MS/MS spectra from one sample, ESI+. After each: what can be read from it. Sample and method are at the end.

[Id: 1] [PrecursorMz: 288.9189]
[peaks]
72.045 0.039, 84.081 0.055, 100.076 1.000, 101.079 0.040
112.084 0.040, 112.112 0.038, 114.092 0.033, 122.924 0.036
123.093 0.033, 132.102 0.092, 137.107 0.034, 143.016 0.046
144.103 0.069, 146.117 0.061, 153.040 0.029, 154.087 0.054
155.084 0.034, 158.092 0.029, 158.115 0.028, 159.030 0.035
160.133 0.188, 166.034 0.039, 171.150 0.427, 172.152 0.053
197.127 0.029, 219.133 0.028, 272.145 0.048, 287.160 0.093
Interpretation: Small ions: 84.081 C5H10N+. Retention 0.2 min.

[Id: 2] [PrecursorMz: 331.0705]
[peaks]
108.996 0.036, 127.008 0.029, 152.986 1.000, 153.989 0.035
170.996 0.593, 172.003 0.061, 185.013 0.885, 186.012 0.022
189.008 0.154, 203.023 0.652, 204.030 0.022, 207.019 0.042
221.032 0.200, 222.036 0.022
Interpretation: Likely metal adduct ion. Retention 1.4 min.

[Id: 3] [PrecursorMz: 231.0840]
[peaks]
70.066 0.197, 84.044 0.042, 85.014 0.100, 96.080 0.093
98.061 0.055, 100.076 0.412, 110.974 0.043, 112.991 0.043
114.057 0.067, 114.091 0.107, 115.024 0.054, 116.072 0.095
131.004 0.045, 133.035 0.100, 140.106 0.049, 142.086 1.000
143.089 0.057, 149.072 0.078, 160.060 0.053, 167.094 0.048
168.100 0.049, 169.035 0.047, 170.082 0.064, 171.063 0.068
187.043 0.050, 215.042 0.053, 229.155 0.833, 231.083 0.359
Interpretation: Small ions: 100.076 C5H10NO+, 98.061 C5H8NO+. Retention 0.3 min.
